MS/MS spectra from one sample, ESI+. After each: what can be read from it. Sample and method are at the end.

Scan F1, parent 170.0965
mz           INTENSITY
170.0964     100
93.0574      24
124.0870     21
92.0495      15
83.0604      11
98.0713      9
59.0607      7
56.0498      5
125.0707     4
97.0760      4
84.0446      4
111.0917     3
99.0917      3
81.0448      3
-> Composition C12H12N+; not identified further. Retention time: 5.1 min.

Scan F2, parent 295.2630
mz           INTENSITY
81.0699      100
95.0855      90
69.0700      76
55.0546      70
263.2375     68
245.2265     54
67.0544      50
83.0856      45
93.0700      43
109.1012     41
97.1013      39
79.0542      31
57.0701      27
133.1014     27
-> A weak lead: FA 18:1;O methyl ester, C19H36O3, [M+H-H2O]+. Retention time: 4.8 min.
Fragment ions: 55.0546 C4H7+; 57.0701 C4H9+; 67.0544 C5H7+; 69.0700 C5H9+; 79.0542 C6H7+; 81.0699 C6H9+; 83.0856 C6H11+; 93.0700 C7H9+; 95.0855 C7H11+; 97.1013 C7H13+; 109.1012 C8H13+; 133.1014 C10H13+; 245.2265 C18H29+ (loss of CH6O2); 263.2375 C18H31O+ (loss of CH4O)

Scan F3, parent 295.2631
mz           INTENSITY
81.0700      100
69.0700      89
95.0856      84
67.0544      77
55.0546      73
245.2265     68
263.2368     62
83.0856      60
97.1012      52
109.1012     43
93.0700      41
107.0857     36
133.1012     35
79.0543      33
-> A weak lead: FA 18:1;O methyl ester, C19H36O3, [M+H-H2O]+. Retention time: 4.0 min.
Fragment ions: 55.0546 C4H7+; 67.0544 C5H7+; 69.0700 C5H9+; 79.0543 C6H7+; 81.0700 C6H9+; 83.0856 C6H11+; 93.0700 C7H9+; 95.0856 C7H11+; 97.1012 C7H13+; 107.0857 C8H11+; 109.1012 C8H13+; 133.1012 C10H13+; 245.2265 C18H29+ (loss of CH6O2); 263.2368 C18H31O+ (loss of CH4O)

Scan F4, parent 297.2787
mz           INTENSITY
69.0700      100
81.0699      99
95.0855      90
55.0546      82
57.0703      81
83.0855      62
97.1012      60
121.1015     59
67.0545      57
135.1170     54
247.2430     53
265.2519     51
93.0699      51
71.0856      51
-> A weak lead: FA 18:1 methyl ester, C19H36O2, [M+H]+. Retention time: 5.2 min.
Fragment ions: 55.0546 C4H7+; 57.0703 C4H9+; 67.0545 C5H7+; 69.0700 C5H9+; 71.0856 C5H11+; 81.0699 C6H9+; 83.0855 C6H11+; 93.0699 C7H9+; 95.0855 C7H11+; 97.1012 C7H13+; 121.1015 C9H13+; 135.1170 C10H15+; 247.2430 C18H31+ (loss of CH6O2); 265.2519 C18H33O+ (loss of CH4O)

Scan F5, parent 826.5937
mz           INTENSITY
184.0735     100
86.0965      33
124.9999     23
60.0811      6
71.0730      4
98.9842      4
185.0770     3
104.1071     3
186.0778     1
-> Ion C46H85NO9P+, likely [M+H]+ of C46H84NO9P; structure open. Class: Glycerophospholipids. Retention time: 4.0 min.
Fragment ions: 60.0811 C3H10N+; 86.0965 C5H12N+; 124.9999 C2H6O4P+; 184.0735 C5H15NO4P+

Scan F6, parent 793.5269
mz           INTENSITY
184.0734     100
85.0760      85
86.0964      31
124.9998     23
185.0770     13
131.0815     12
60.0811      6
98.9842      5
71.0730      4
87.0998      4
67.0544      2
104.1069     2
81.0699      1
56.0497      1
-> Low-mass fragments fit 131.0815 C5H11N2O2+, 86.0964 C5H12N+, 85.0760 C4H9N2+, 60.0811 C3H10N+. No confident formula. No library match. Retention time: 4.8 min.

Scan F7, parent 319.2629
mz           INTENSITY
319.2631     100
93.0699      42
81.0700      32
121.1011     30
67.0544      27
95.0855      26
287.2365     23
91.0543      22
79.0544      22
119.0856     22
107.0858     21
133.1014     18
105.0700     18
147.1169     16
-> A weak lead: FA 20:3;O methyl ester, C21H36O3, [M+H-H2O]+. Retention time: 4.3 min.
Fragment ions: 67.0544 C5H7+; 79.0544 C6H7+; 81.0700 C6H9+; 91.0543 C7H7+; 93.0699 C7H9+; 95.0855 C7H11+; 105.0700 C8H9+; 107.0858 C8H11+; 119.0856 C9H11+; 121.1011 C9H13+; 133.1014 C10H13+; 147.1169 C11H15+; 287.2365 C20H31O+ (loss of CH4O); 319.2631 C21H35O2+ precursor

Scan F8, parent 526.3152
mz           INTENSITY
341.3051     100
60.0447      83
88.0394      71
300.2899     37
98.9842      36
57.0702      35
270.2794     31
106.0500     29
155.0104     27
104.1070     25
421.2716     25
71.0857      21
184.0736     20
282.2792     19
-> A weak lead: LPS 18:0, C24H48NO9P, [M+H]+. Retention time: 3.8 min.
Fragment ions: 57.0702 C4H9+; 60.0447 C2H6NO+; 71.0857 C5H11+; 88.0394 C3H6NO2+; 98.9842 H4O4P+; 104.1070 C5H14NO+; 106.0500 C3H8NO3+; 155.0104 C3H8O5P+; 184.0736 C5H15NO4P+; 270.2794 C17H36NO+; 282.2792 C18H36NO+; 300.2899 C18H38NO2+; 341.3051 C21H41O3+; 421.2716 C21H42O6P+

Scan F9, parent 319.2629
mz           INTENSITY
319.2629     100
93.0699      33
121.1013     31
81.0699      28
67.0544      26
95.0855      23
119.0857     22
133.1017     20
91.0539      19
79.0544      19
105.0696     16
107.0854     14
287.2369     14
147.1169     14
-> A weak lead: FA 20:3;O methyl ester, C21H36O3, [M+H-H2O]+. Retention time: 5.0 min.
Fragment ions: 67.0544 C5H7+; 79.0544 C6H7+; 81.0699 C6H9+; 91.0539 C7H7+; 93.0699 C7H9+; 95.0855 C7H11+; 105.0696 C8H9+; 107.0854 C8H11+; 119.0857 C9H11+; 121.1013 C9H13+; 133.1017 C10H13+; 147.1169 C11H15+; 287.2369 C20H31O+ (loss of CH4O); 319.2629 C21H35O2+ precursor

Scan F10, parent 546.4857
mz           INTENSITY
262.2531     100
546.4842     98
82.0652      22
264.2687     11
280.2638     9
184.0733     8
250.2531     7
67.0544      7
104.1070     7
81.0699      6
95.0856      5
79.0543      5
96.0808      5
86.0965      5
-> Probably Cer 33:1;O2, C33H65NO3, as [M+Na]+. Another ion of the same compound would help confirm this. Retention time: 4.0 min.
Fragment ions: 67.0544 C5H7+; 79.0543 C6H7+; 81.0699 C6H9+; 82.0652 C5H8N+; 86.0965 C5H12N+; 95.0856 C7H11+; 96.0808 C6H10N+; 104.1070 C5H14NO+; 250.2531 C17H32N+; 262.2531 C18H32N+; 264.2687 C18H34N+; 280.2638 C18H34NO+; 546.4842 C33H65NNaO3+ precursor

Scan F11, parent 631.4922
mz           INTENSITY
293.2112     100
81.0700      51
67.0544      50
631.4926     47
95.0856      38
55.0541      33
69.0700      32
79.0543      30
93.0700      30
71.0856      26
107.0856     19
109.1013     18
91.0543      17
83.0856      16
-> Tentative composition C39H67O6+. Class: Glycerolipids. Another ion of the same compound would help confirm this. Retention time: 3.8 min.
Fragment ions: 55.0541 C4H7+; 67.0544 C5H7+; 69.0700 C5H9+; 71.0856 C5H11+; 79.0543 C6H7+; 81.0700 C6H9+; 83.0856 C6H11+; 91.0543 C7H7+; 93.0700 C7H9+; 95.0856 C7H11+; 107.0856 C8H11+; 109.1013 C8H13+; 293.2112 C18H29O3+; 631.4926 C39H67O6+ precursor

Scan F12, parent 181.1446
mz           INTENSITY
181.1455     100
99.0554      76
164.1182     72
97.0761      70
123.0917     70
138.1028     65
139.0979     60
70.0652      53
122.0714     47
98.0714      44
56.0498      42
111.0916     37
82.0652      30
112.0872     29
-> Composition C9H17N4+; not identified further. Retention time: 5.2 min.
Fragment ions: 56.0498 C3H6N+; 70.0652 C4H8N+; 82.0652 C5H8N+ (loss of C4H9N3); 97.0761 C5H9N2+ (loss of C4H8N2); 98.0714 C4H8N3+ (loss of C5H9N); 111.0916 C6H11N2+ (loss of C3H6N2); 112.0872 C5H10N3+ (loss of C4H7N); 122.0714 C6H8N3+ (loss of C3H9N); 123.0917 C7H11N2+ (loss of C2H6N2); 138.1028 C7H12N3+ (loss of C2H5N); 139.0979 C6H11N4+ (loss of C3H6); 164.1182 C9H14N3+ (loss of NH3); 181.1455 C9H17N4+ precursor

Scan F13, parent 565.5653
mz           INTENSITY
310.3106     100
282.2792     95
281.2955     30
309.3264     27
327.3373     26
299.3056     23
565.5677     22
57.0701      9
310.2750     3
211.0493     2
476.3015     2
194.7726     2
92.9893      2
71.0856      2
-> Likely N-[2-(hexadecanoylamino)ethyl]octadecanamide, CCCCCCCCCCCCCCCCCC(=O)NCCNC(=O)CCCCCCCCCCCCCCC or a close isomer (C36H72N2O2, [M+H]+). Class: Fatty Acyls. Retention time: 4.8 min.
Structure candidates for C36H72N2O2 [M+H]+, most likely first: N-[2-(hexadecanoylamino)ethyl]octadecanamide, CCCCCCCCCCCCCCCCCC(=O)NCCNC(=O)CCCCCCCCCCCCCCC: 0.73; none of these: 0.27
Fragment ions: 57.0701 C4H9+; 281.2955 C18H37N2+; 282.2792 C18H36NO+; 299.3056 C18H39N2O+; 309.3264 C20H41N2+; 310.3106 C20H40NO+; 327.3373 C20H43N2O+; 565.5677 C36H73N2O2+ precursor

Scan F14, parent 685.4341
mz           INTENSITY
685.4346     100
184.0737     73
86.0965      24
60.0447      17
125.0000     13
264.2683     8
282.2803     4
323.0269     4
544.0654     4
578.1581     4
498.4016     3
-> Low-mass fragments fit 86.0965 C5H12N+, 60.0447 C2H6NO+. Ranked ion formulas (unconfirmed): C39H62N2O6P+ 0.08. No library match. Retention time: 4.9 min.

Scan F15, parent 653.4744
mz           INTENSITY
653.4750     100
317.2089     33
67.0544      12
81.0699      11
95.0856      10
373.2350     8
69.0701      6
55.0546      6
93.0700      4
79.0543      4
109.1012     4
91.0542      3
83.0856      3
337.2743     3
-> Tentative composition C39H66NaO6+. Retention time: 3.8 min.
Fragment ions: 55.0546 C4H7+; 67.0544 C5H7+; 69.0701 C5H9+; 79.0543 C6H7+; 81.0699 C6H9+; 83.0856 C6H11+; 91.0542 C7H7+; 93.0700 C7H9+; 95.0856 C7H11+; 109.1012 C8H13+; 317.2089 C18H30NaO3+; 337.2743 C21H37O3+; 373.2350 C21H34NaO4+; 653.4750 C39H66NaO6+ precursor

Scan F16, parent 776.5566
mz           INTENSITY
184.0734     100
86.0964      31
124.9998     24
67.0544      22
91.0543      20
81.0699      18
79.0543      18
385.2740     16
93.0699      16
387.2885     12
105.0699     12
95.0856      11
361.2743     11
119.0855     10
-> Tentative composition C45H79NO7P+. Class: Glycerophospholipids. Retention time: 4.7 min.
Fragment ions: 67.0544 C5H7+; 79.0543 C6H7+; 81.0699 C6H9+; 86.0964 C5H12N+; 91.0543 C7H7+; 93.0699 C7H9+; 95.0856 C7H11+; 105.0699 C8H9+; 119.0855 C9H11+; 124.9998 C2H6O4P+; 184.0734 C5H15NO4P+; 361.2743 C23H37O3+; 385.2740 C25H37O3+; 387.2885 C25H39O3+

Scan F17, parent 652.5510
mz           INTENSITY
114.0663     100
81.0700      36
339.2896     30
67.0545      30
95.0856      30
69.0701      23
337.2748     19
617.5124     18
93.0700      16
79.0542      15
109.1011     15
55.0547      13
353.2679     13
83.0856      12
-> Composition C39H74NO6+; not identified further. Class: Glycerolipids. Retention time: 4.0 min.
Fragment ions: 55.0547 C4H7+; 67.0545 C5H7+; 69.0701 C5H9+; 79.0542 C6H7+; 81.0700 C6H9+; 83.0856 C6H11+; 93.0700 C7H9+; 95.0856 C7H11+; 109.1011 C8H13+; 337.2748 C21H37O3+; 339.2896 C21H39O3+; 353.2679 C21H37O4+; 617.5124 C39H69O5+ (loss of H2O + NH3)

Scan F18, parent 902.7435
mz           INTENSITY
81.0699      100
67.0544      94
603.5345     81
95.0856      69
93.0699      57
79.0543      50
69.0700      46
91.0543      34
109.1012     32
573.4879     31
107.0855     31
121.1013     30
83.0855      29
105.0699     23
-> Tentative composition C55H100NO8+. Retention time: 5.3 min.
Fragment ions: 67.0544 C5H7+; 69.0700 C5H9+; 79.0543 C6H7+; 81.0699 C6H9+; 83.0855 C6H11+; 91.0543 C7H7+; 93.0699 C7H9+; 95.0856 C7H11+; 105.0699 C8H9+; 107.0855 C8H11+; 109.1012 C8H13+; 121.1013 C9H13+; 573.4879 C37H65O4+; 603.5345 C39H71O4+

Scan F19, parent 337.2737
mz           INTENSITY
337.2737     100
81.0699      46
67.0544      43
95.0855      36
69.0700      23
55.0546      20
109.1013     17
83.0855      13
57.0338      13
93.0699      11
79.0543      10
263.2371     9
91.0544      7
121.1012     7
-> Probably MG 18:2, C21H38O4, as [M+H-H2O]+. Retention time: 4.6 min.
Fragment ions: 55.0546 C4H7+; 57.0338 C3H5O+; 67.0544 C5H7+; 69.0700 C5H9+; 79.0543 C6H7+; 81.0699 C6H9+; 83.0855 C6H11+; 91.0544 C7H7+; 93.0699 C7H9+; 95.0855 C7H11+; 109.1013 C8H13+; 121.1012 C9H13+; 263.2371 C18H31O+ (loss of C3H6O2); 337.2737 C21H37O3+ precursor

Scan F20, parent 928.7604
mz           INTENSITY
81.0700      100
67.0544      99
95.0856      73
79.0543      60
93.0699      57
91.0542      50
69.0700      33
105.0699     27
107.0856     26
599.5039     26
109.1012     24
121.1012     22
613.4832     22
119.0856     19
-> Tentative composition C57H102NO8+. Retention time: 5.3 min.
Fragment ions: 67.0544 C5H7+; 69.0700 C5H9+; 79.0543 C6H7+; 81.0700 C6H9+; 91.0542 C7H7+; 93.0699 C7H9+; 95.0856 C7H11+; 105.0699 C8H9+; 107.0856 C8H11+; 109.1012 C8H13+; 119.0856 C9H11+; 121.1012 C9H13+; 599.5039 C39H67O4+; 613.4832 C39H65O5+

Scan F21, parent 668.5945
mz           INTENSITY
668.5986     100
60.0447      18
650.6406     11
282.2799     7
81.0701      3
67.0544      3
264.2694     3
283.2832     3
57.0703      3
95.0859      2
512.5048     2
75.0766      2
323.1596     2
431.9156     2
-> A weak lead: Cer 42:3;O2, C42H79NO3, [M+Na]+. A better scan would help confirm this. Retention time: 4.8 min.
Fragment ions: 57.0703 C4H9+; 60.0447 C2H6NO+; 67.0544 C5H7+; 81.0701 C6H9+; 95.0859 C7H11+; 264.2694 C18H34N+; 282.2799 C18H36NO+; 512.5048 C32H66NO3+; 668.5986 C42H79NNaO3+ precursor

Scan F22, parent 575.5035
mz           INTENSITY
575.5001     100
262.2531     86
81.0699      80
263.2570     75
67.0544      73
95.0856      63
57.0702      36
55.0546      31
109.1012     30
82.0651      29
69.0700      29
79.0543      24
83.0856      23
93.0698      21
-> Low-mass fragments fit 109.1012 C8H13+, 95.0856 C7H11+, 93.0698 C7H9+, 83.0856 C6H11+, 82.0651 C5H8N+, 81.0699 C6H9+, 79.0543 C6H7+, 69.0700 C5H9+, 67.0544 C5H7+, 57.0702 C4H9+, 55.0546 C4H7+. No confident formula. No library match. Retention time: 4.4 min.

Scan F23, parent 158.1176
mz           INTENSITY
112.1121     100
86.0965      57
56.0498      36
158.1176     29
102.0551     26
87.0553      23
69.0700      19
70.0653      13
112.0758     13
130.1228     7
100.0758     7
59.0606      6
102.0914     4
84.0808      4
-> Ion C8H16NO2+, likely [M+H]+ of C8H15NO2; structure open. Class: Carboxylic acids and derivatives. Retention time: 5.1 min.
Structure candidates for C8H15NO2 [M+H]+, most likely first: 2-(ethenylamino)-4-methylpentanoic acid, C=CNC(CC(C)C)C(=O)O: 0.13; 2-methyl-4-(2-methylpropyl)-1,3-oxazolidin-5-one, CC(C)CC1NC(C)OC1=O: 0.04; none of these: 0.83
Fragment ions: 56.0498 C3H6N+; 69.0700 C5H9+ (loss of C3H7NO2); 70.0653 C4H8N+ (loss of C4H8O2); 84.0808 C5H10N+ (loss of C3H6O2); 86.0965 C5H12N+ (loss of C3H4O2); 100.0758 C5H10NO+ (loss of C3H6O); 102.0551 C4H8NO2+ (loss of C4H8); 102.0914 C5H12NO+ (loss of C3H4O); 112.0758 C6H10NO+ (loss of C2H6O); 112.1121 C7H14N+ (loss of CH2O2); 130.1228 C7H16NO+ (loss of CO); 158.1176 C8H16NO2+ precursor

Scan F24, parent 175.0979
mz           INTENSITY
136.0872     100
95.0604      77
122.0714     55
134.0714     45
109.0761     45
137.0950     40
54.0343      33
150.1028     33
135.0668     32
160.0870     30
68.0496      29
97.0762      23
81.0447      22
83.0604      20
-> Composition C9H11N4+; not identified further. A better scan would help confirm this. Retention time: 4.9 min.
Fragment ions: 54.0343 C3H4N+; 68.0496 C4H6N+; 81.0447 C4H5N2+ (loss of C5H6N2); 83.0604 C4H7N2+ (loss of C5H4N2); 95.0604 C5H7N2+ (loss of C4H4N2); 97.0762 C5H9N2+ (loss of C4H2N2); 109.0761 C6H9N2+ (loss of C3H2N2); 122.0714 C6H8N3+ (loss of C3H3N); 134.0714 C7H8N3+ (loss of C2H3N); 135.0668 C6H7N4+ (loss of C3H4); 136.0872 C7H10N3+ (loss of C2HN)

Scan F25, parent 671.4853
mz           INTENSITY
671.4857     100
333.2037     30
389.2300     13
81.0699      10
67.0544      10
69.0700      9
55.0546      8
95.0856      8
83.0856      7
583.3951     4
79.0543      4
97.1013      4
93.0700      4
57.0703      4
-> Tentative composition C39H68NaO7+. Retention time: 3.8 min.
Fragment ions: 55.0546 C4H7+; 57.0703 C4H9+; 67.0544 C5H7+; 69.0700 C5H9+; 79.0543 C6H7+; 81.0699 C6H9+; 83.0856 C6H11+; 93.0700 C7H9+; 95.0856 C7H11+; 97.1013 C7H13+; 333.2037 C18H30NaO4+; 389.2300 C21H34NaO5+; 583.3951 C34H56NaO6+ (loss of C5H12O); 671.4857 C39H68NaO7+ precursor

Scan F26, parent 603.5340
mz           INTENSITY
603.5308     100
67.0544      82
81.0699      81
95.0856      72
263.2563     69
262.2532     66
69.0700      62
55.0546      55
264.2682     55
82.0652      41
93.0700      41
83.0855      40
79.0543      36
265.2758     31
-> Low-mass fragments fit 95.0856 C7H11+, 93.0700 C7H9+, 83.0855 C6H11+, 82.0652 C5H8N+, 81.0699 C6H9+, 79.0543 C6H7+, 69.0700 C5H9+, 67.0544 C5H7+, 55.0546 C4H7+. No confident formula. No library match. Retention time: 4.9 min.

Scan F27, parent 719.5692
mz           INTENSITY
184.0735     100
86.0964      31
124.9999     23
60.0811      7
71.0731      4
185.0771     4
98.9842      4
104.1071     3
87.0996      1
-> Ion C39H80N2O7P+, likely [M+H]+ of C39H79N2O7P; structure open. Retention time: 4.6 min.
Fragment ions: 60.0811 C3H10N+; 86.0964 C5H12N+; 124.9999 C2H6O4P+; 184.0735 C5H15NO4P+

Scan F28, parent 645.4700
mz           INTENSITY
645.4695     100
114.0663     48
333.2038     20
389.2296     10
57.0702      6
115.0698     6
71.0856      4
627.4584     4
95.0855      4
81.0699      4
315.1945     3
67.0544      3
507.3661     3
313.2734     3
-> Tentative composition C37H66NaO7+. Retention time: 3.9 min.

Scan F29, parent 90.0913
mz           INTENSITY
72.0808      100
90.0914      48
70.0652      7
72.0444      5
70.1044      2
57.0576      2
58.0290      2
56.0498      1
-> [M+H]+ of C4H11NO, probably Dimethylethanolamine, CN(C)CCO. Class: Organonitrogen compounds. Retention time: 4.8 min.
Structure candidates for C4H11NO [M+H]+, most likely first: Dimethylethanolamine, CN(C)CCO: 0.77; none of these: 0.23
Fragment ions: 72.0808 C4H10N+ (loss of H2O); 90.0914 C4H12NO+ precursor

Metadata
Species: Mus musculus
Instrument: Q Exactive
Health: Chagas disease
Setting: 2.5 cm from anus
Material: large intestine tissue
Treatment: Trypanosoma cruzi infection
Method: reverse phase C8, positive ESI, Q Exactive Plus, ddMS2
Time: 89 days post infection
Dataset: Mice GIMap Large-Intestine Positive
